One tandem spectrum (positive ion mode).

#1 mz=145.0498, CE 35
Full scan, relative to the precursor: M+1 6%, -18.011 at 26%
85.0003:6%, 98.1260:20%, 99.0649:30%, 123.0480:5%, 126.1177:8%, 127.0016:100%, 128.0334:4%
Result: Tentative composition C6H9O4+. This scan alone may not settle the call. Much of the strong signal is not assigned to this ion. RT = 449 s

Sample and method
Listed for the study as a whole: Jatropha curcas, blank sample
MS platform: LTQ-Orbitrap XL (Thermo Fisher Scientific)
This injection: organism: Jatropha curcas; dev stage: stage 4; tissue: fruit; isolate: KDRI2022_SE15_JC0004
Data set: Comparison of fruit metabolites among developmental stages of Jatropha curcas
Accession: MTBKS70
